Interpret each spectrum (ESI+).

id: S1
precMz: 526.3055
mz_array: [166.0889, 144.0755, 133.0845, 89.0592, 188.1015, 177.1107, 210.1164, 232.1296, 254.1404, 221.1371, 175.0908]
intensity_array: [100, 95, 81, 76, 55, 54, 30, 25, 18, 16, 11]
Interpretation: Low-mass fragments fit 144.0755 C5H10N3O2+, 89.0592 C4H9O2+. Often a marker: 89.0592 (polyethylene glycol unit); isomers are possible. RT 4.3 min.

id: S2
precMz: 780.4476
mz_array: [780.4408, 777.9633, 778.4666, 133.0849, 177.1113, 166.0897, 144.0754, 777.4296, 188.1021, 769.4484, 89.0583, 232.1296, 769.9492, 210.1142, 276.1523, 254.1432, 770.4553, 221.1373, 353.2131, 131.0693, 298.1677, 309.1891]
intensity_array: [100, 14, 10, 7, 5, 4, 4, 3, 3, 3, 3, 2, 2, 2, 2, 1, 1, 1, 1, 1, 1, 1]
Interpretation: Low-mass fragments fit 144.0754 C5H10N3O2+, 133.0849 C6H13O3+, 89.0583 C4H9O2+. Often a marker: 133.0849 (polyethylene glycol unit), 89.0583 (polyethylene glycol unit); isomers are possible. RT 4.3 min.

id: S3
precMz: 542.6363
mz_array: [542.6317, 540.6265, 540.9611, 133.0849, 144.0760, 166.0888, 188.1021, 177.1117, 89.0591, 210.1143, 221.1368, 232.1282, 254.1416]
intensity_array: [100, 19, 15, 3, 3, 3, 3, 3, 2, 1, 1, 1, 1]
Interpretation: Low-mass fragments fit 133.0849 C6H13O3+, 89.0591 C4H9O2+. Often a marker: 133.0849 (polyethylene glycol unit); isomers are possible. RT 4.3 min.

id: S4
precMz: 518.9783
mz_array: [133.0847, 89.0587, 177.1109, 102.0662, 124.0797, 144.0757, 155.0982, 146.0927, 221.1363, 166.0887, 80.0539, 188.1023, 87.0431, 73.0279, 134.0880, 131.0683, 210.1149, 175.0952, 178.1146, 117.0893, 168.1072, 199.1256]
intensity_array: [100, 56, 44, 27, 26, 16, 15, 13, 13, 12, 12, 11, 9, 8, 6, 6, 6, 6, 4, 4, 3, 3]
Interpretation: Low-mass fragments fit 89.0587 C4H9O2+, 87.0431 C4H7O2+, 73.0279 C3H5O2+. Often a marker: 89.0587 (polyethylene glycol unit); isomers are possible. RT 4.3 min.

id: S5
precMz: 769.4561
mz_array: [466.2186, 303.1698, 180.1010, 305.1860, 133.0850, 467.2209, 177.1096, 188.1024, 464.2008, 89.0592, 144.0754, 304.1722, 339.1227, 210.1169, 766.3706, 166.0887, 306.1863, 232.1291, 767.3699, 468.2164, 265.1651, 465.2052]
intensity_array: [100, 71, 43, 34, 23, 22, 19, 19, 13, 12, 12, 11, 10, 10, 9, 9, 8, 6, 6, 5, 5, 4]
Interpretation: Low-mass fragments fit 144.0754 C5H10N3O2+, 133.0850 C6H13O3+, 89.0592 C4H9O2+. Often a marker: 133.0850 (polyethylene glycol unit); isomers are possible. RT 4.4 min.

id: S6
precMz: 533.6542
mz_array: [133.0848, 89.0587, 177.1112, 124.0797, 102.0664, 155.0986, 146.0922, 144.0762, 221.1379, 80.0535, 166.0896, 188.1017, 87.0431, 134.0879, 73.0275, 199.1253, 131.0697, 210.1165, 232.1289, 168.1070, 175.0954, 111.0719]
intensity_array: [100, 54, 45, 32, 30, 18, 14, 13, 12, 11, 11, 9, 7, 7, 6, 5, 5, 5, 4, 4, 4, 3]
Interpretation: Low-mass fragments fit 131.0697 C6H11O3+, 89.0587 C4H9O2+, 87.0431 C4H7O2+, 73.0275 C3H5O2+. Often a marker: 89.0587 (polyethylene glycol unit); isomers are possible. RT 4.4 min.

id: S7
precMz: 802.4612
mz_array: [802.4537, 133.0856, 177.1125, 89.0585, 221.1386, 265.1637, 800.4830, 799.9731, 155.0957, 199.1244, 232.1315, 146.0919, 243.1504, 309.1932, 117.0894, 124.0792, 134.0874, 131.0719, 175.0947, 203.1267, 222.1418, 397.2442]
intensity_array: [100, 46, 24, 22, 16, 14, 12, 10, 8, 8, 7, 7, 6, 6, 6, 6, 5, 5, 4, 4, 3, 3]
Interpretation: Low-mass fragments fit 133.0856 C6H13O3+, 89.0585 C4H9O2+. Often a marker: 133.0856 (polyethylene glycol unit), 89.0585 (polyethylene glycol unit); isomers are possible. RT 4.4 min.

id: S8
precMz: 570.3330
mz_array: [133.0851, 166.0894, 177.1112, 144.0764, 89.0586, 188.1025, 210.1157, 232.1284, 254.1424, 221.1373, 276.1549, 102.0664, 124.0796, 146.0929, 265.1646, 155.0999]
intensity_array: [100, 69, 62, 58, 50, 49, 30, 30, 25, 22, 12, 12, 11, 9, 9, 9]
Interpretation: Low-mass fragments fit 133.0851 C6H13O3+, 89.0586 C4H9O2+. Often a marker: 133.0851 (polyethylene glycol unit), 89.0586 (polyethylene glycol unit); isomers are possible. RT 4.4 min.

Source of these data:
Organism: Homo sapiens
MS platform: maXis
Study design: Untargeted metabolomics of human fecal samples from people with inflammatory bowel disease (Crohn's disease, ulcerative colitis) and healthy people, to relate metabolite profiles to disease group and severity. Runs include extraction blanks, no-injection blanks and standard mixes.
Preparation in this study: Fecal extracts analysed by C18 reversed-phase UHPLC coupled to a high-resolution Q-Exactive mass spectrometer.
Clinical group: ulcerative colitis
Material: feces
Study: IBD Severity Part 2 Human Samples
MassIVE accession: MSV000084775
